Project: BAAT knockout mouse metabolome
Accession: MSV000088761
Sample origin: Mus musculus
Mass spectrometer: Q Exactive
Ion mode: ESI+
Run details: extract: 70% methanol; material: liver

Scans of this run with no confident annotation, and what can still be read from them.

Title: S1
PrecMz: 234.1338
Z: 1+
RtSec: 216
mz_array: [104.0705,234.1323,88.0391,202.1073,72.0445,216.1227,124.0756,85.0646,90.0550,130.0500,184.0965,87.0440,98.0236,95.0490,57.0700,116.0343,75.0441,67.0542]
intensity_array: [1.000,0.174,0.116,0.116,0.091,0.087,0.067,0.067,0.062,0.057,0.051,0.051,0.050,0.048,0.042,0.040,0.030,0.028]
assignment: ["C4H10NO2+","precursor","C3H6NO2+","C9H16NO4+ loss of CH4O","C3H6NO+","C10H18NO4+ loss of H2O","C7H10NO+","C5H9O+","C3H8NO2+","C5H8NO3+","C9H14NO3+ loss of CH6O2","C4H7O2+","C4H4NO2+","C6H7O+","C4H9+","C4H6NO3+",null,null]
Annotation: [M+H]+ of C10H19NO5; best candidate, uncertain: Methyl pantothenate, COC(=O)CCNC(=O)C(O)C(C)(C)CO. Likely class: Carboxylic acids and derivatives.
Chance of each structure for C10H19NO5 [M+H]+: Methyl pantothenate, COC(=O)CCNC(=O)C(O)C(C)(C)CO (0.64); none of these (0.36)

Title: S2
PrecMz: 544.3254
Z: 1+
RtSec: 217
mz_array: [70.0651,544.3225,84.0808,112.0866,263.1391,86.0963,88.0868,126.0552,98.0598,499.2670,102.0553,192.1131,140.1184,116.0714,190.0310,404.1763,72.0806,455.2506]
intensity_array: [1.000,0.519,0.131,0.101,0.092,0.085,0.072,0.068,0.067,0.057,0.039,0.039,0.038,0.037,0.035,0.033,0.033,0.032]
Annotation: Fragments with one fitting formula: 126.0552 C6H8NO2+, 112.0866 C5H10N3+, 98.0598 C5H8NO+, 88.0868 C3H10N3+, 86.0963 C5H12N+, 84.0808 C5H10N+, 70.0651 C4H8N+.

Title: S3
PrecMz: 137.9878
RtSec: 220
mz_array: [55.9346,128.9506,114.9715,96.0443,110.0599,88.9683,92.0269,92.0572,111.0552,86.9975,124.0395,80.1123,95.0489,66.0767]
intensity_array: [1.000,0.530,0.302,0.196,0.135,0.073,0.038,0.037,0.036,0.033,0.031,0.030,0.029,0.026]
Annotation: Reads as inorganic or metal-containing ion.

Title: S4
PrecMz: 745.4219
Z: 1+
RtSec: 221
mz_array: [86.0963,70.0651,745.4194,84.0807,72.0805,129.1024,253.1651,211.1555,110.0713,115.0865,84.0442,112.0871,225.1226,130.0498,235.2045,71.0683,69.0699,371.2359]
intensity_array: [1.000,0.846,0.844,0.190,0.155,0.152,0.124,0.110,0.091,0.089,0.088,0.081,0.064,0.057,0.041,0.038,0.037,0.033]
assignment: ["C5H12N+","C4H8N+","precursor","C5H10N+","C4H10N+",null,null,"C10H19N4O+","C5H8N3+","C5H11N2O+","C4H6NO+","C5H10N3+","C11H17N2O3+","C5H8NO3+","C16H27O+",null,null,null]
Annotation: Best ion formula, uncertain: C31H57N10O11+.

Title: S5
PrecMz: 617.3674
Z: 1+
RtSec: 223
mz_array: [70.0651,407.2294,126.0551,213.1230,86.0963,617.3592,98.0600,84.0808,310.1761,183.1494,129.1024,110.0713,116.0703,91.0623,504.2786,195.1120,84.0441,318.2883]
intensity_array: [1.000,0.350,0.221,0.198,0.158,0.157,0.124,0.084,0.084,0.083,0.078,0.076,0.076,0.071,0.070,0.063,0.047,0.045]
assignment: ["C4H8N+","C20H31N4O5+","C6H8NO2+","C10H17N2O3+","C5H12N+","precursor","C5H8NO+","C5H10N+","C15H24N3O4+","C10H19N2O+",null,"C5H8N3+","C5H10NO2+",null,null,"C10H15N2O2+","C4H6NO+",null]
Annotation: C31H49N6O7+; most likely C31H48N6O7 as [M+H]+. No structure assigned.
Chance of each structure for C31H48N6O7 [M+H]+: CC(C)CC(N)C(=O)N1CCCC1C(=O)N1CCCC1C(=O)N1CCCC1C(=O)N1CCCC1C(=O)N1CCCC1C(=O)O (0.16); CCC(C)C(N)C(=O)N1CCCC1C(=O)N1CCCC1C(=O)N1CCCC1C(=O)N1CCCC1C(=O)N1CCCC1C(=O)O (in silico) (0.09); CCC(C)C(N)C(=O)N1CCCC1C(=O)N1CCCC1C(=O)NC(CCCCN)C(=O)NC(Cc1ccc(O)cc1)C(=O)O (0.04); none of these (0.71)

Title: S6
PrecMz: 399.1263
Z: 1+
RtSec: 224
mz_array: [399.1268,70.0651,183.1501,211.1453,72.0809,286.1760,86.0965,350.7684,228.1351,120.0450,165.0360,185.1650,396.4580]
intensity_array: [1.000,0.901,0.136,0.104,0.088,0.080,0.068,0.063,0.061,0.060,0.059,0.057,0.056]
assignment: ["precursor","C4H8N+",null,null,"C4H10N+",null,"C5H12N+",null,null,"C7H6NO+",null,null,null]
Annotation: [M+Na]+ of C17H20N4O6, probably Riboflavin, Cc1cc2nc3c(=O)[nH]c(=O)nc-3n(CC(O)C(O)C(O)CO)c2cc1C. This ion alone may not settle the call.

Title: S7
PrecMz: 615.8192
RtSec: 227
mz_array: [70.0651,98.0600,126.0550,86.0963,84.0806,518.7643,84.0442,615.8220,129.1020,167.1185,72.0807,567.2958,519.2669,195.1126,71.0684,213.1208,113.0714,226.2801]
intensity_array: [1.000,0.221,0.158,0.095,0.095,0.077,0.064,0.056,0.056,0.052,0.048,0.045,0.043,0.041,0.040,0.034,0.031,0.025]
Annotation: Fragments with one fitting formula: 126.0550 C6H8NO2+, 98.0600 C5H8NO+, 86.0963 C5H12N+, 84.0806 C5H10N+, 84.0442 C4H6NO+, 70.0651 C4H8N+.

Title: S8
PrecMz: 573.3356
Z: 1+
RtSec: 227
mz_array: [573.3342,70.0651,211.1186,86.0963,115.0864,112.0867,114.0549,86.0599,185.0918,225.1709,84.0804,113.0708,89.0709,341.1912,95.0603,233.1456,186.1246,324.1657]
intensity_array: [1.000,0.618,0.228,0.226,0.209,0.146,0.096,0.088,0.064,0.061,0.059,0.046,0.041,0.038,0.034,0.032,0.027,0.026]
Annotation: Fragments with one fitting formula: 115.0864 C5H11N2O+, 114.0549 C5H8NO2+, 113.0708 C5H9N2O+, 112.0867 C5H10N3+, 95.0603 C5H7N2+, 89.0709 C3H9N2O+, 86.0963 C5H12N+, 86.0599 C4H8NO+, 84.0804 C5H10N+, 70.0651 C4H8N+.

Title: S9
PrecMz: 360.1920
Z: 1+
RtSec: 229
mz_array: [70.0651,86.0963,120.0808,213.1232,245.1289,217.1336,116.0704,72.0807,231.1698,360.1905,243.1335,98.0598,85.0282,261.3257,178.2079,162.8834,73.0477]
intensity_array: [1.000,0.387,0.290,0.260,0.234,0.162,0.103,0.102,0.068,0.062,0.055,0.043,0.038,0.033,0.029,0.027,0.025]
assignment: ["C4H8N+","C5H12N+",null,"C10H17N2O3+","C14H17N2O2+","C13H17N2O+","C5H10NO2+","C4H10N+",null,"precursor","C11H19N2O4+","C5H8NO+",null,null,null,null,null]
Annotation: [M+H]+ of C19H25N3O4; probably Phe-Pro-Pro, NC(Cc1ccccc1)C(=O)N1CCCC1C(=O)N1CCCC1C(=O)O or a near isomer.
Chance of each structure for C19H25N3O4 [M+H]+: Phe-Pro-Pro, NC(Cc1ccccc1)C(=O)N1CCCC1C(=O)N1CCCC1C(=O)O (0.74); none of these (0.26)

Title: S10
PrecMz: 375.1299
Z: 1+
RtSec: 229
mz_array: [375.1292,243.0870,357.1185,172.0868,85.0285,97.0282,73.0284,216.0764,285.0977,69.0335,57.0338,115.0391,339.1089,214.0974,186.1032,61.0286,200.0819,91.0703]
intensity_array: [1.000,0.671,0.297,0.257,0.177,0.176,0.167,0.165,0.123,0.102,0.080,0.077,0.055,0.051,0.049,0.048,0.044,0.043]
assignment: ["precursor","C12H11N4O2+","C17H17N4O5+ loss of H2O","C10H10N3+","C4H5O2+","C5H5O2+","C3H5O2+","C11H10N3O2+","C14H13N4O3+ loss of C3H6O3","C4H5O+","C3H5O+","C5H7O3+","C17H15N4O4+ loss of 2 H2O","C12H12N3O+","C11H12N3+","C2H5O2+","C11H10N3O+",null]
Annotation: C17H19N4O6+; most likely C17H18N4O6 as [M+H]+. No structure assigned.
Chance of each structure for C17H18N4O6 [M+H]+: Vitamin B2 aldehyde, Cc1cc2nc3c(=O)[nH]c(=O)nc-3n(CC(O)C(O)C(O)C=O)c2cc1C (0.30); Cc1cc2nc3c(=O)[nH]c(=O)nc-3n(CC3OC(O)C(O)C3O)c2cc1C (0.08); none of these (0.62)

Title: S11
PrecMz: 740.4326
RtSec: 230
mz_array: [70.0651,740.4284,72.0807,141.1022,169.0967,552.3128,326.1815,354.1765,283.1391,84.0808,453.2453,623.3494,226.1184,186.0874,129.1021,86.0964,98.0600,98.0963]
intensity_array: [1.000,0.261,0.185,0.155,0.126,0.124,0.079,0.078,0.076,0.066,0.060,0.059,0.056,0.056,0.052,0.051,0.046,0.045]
assignment: ["C4H8N+","precursor","C4H10N+","C7H13N2O+","C8H13N2O2+","C25H42N7O7+",null,"C15H24N5O5+",null,"C5H10N+","C20H33N6O6+",null,"C10H16N3O3+","C7H12N3O3+",null,"C5H12N+","C5H8NO+","C6H12N+"]
Annotation: Best ion formula, uncertain: C38H58N7O8+. This ion alone may not settle the call.

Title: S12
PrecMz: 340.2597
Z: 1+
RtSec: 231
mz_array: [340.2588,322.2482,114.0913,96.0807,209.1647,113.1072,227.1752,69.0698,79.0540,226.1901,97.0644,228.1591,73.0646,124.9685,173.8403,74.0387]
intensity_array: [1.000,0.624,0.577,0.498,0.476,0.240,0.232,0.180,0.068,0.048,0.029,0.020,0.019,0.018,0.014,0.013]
assignment: ["precursor","C18H32N3O2+ loss of H2O","C6H12NO+","C6H10N+","C12H21N2O+","C6H13N2+","C12H23N2O2+","C5H9+","C6H7+",null,"C6H9O+",null,null,null,null,null]
Annotation: [M+H]+ of C18H33N3O3, probably O=C1CCCCCNC(=O)CCCCCNC(=O)CCCCCN1. Likely class: Lactams.
Chance of each structure for C18H33N3O3 [M+H]+: O=C1CCCCCNC(=O)CCCCCNC(=O)CCCCCN1 (0.75); none of these (0.25)

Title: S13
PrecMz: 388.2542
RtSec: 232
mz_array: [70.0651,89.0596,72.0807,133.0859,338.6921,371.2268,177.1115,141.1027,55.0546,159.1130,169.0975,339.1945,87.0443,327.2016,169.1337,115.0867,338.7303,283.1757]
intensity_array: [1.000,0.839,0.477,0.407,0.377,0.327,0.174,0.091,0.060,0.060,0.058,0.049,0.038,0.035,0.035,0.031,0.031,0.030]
assignment: [null,"C4H9O2+",null,"C6H13O3+",null,"C16H35O9+ loss of NH3","C8H17O4+",null,"C4H7+",null,null,null,null,null,null,null,null,null]
Annotation: Best ion formula, uncertain: C16H38NO9+.

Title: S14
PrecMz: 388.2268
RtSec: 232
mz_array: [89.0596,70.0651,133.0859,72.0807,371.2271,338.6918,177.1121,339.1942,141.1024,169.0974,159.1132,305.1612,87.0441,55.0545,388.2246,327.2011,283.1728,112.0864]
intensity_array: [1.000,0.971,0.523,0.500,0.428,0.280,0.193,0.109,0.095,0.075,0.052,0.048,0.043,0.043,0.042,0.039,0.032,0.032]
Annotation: Fragments with one fitting formula: 169.0974 C8H13N2O2+, 159.1132 C7H15N2O2+, 141.1024 C7H13N2O+, 133.0859 C6H13O3+, 89.0596 C4H9O2+, 72.0807 C4H10N+, 70.0651 C4H8N+.

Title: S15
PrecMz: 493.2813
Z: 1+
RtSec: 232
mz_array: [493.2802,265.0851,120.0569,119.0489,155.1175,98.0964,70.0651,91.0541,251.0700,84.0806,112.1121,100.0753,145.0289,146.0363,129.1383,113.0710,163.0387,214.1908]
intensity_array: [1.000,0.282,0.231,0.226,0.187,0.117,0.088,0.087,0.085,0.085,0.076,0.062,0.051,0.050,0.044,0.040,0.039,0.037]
assignment: ["precursor","C17H13O3+","C8H8O+•","C8H7O+","C8H15N2O+","C6H12N+","C4H8N+","C7H7+","C16H11O3+","C5H10N+","C7H14N+","C5H10NO+","C9H5O2+","C9H6O2+•","C7H17N2+","C5H9N2O+","C9H7O3+","C11H24N3O+"]
Annotation: Best ion formula, uncertain: C28H37N4O4+.

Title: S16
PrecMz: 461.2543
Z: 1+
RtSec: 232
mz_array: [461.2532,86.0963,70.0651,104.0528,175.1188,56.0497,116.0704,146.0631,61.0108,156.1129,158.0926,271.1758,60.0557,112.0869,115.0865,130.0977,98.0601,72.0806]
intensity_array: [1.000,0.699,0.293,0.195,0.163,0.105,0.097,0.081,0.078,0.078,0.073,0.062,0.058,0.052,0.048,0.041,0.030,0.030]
assignment: ["precursor","C5H12N+","C4H8N+","C4H10NS+","C6H15N4O2+","C3H6N+","C5H10NO2+","C6H12NOS+","C2H5S+","C7H14N3O+","C6H12N3O2+","C12H23N4O3+",null,"C5H10N3+","C5H11N2O+","C5H12N3O+","C5H8NO+","C4H10N+"]
Annotation: C19H37N6O5S+; most likely C19H36N6O5S as [M+H]+. No structure assigned.

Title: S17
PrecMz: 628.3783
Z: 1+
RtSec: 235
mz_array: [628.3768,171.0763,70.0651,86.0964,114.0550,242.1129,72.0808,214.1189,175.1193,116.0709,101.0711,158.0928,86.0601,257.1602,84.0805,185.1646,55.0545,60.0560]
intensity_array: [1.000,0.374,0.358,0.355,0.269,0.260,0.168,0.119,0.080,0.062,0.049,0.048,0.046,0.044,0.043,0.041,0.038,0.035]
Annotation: Candidate ion formulas, none certain: C31H54N3O10+, score 0.17. Fragments with one fitting formula: 171.0763 C7H11N2O3+, 116.0709 C5H10NO2+, 114.0550 C5H8NO2+, 101.0711 C4H9N2O+, 86.0964 C5H12N+, 86.0601 C4H8NO+, 84.0805 C5H10N+, 72.0808 C4H10N+, 70.0651 C4H8N+, 55.0545 C4H7+.

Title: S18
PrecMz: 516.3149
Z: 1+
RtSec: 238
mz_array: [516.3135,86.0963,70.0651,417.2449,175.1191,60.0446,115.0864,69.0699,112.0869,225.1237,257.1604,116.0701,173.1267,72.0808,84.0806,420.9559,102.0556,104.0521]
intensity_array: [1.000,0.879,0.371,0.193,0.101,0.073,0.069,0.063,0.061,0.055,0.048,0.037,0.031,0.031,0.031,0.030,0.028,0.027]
assignment: ["precursor","C5H12N+","C4H8N+","C17H33N6O6+ loss of C5H9NO","C6H15N4O2+","C2H6NO+","C5H11N2O+","C5H9+","C5H10N3+","C11H17N2O3+","C11H21N4O3+","C5H10NO2+",null,null,null,null,null,null]
Annotation: C22H42N7O7+; most likely C22H41N7O7 as [M+H]+. No structure assigned.

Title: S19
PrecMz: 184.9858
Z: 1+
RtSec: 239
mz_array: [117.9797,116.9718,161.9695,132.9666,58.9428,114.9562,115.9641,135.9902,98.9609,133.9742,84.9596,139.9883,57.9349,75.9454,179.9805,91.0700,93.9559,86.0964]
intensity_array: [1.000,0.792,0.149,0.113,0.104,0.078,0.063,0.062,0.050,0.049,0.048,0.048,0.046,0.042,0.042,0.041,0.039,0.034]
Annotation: Reads as inorganic or metal-containing ion.

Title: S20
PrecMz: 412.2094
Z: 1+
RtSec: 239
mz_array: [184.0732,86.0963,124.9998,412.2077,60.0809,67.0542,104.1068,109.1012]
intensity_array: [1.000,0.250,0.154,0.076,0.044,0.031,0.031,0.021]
assignment: ["C5H15NO4P+","C5H12N+","C2H6O4P+","precursor","C3H10N+",null,null,null]
Annotation: Tentatively the lipid LPC 9:1;O (C17H34NO8P, [M+H]+).

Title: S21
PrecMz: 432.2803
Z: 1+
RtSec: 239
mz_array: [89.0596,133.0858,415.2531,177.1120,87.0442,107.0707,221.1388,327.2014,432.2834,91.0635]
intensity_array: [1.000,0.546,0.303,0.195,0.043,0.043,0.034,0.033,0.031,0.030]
assignment: ["C4H9O2+ from *CCOCCO","C6H13O3+ from *CCOCCOCCO","C18H39O10+ loss of NH3","C8H17O4+ from *CCOCCOCCOCCO","C4H7O2+","C4H11O3+ from *OCCOCCO",null,null,"precursor",null]
Annotation: [M+NH4]+ of C18H38O10, probably Nonaethylene glycol, OCCOCCOCCOCCOCCOCCOCCOCCOCCO.
Chance of each structure for C18H38O10 [M+NH4]+: Nonaethylene glycol, OCCOCCOCCOCCOCCOCCOCCOCCOCCO (0.88); none of these (0.12)

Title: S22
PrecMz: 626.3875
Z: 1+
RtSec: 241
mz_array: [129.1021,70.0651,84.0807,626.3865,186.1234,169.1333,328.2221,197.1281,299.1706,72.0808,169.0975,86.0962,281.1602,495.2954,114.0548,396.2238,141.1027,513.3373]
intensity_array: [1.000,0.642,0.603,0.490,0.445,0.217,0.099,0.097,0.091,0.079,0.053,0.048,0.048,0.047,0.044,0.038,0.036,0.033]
assignment: [null,"C4H8N+","C5H10N+","precursor","C8H16N3O2+","C9H17N2O+","C16H30N3O4+","C10H17N2O2+",null,"C4H10N+","C8H13N2O2+","C5H12N+",null,null,"C5H8NO2+",null,null,null]
Annotation: C29H52N7O8+; most likely C29H51N7O8 as [M+H]+. No structure assigned.

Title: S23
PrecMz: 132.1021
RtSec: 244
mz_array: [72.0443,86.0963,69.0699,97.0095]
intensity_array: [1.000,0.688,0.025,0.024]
assignment: ["C3H6NO+ loss of C3H8O","C5H12N+ loss of CH2O2",null,null]
Annotation: Tentatively Leucine, CC(C)CC(N)C(=O)O or a related isomer (C6H13NO2, [M+H]+).
Chance of each structure for C6H13NO2 [M+H]+: Leucine, CC(C)CC(N)C(=O)O (0.68); Isoleucine, CCC(C)C(N)C(=O)O (0.04); none of these (0.28)

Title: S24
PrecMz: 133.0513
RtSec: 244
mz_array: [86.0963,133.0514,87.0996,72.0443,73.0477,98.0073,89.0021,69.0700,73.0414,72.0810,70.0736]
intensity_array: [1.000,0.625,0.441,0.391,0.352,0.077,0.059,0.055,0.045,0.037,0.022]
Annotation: Fragments with one fitting formula: 72.0443 C3H6NO+, 69.0700 C5H9+.

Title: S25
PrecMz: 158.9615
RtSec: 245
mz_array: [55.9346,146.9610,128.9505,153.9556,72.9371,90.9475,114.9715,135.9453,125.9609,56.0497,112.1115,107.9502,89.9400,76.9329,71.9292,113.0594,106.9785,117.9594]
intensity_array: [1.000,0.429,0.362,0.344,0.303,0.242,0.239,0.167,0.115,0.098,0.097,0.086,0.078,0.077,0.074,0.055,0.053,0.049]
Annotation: Reads as inorganic or metal-containing ion.
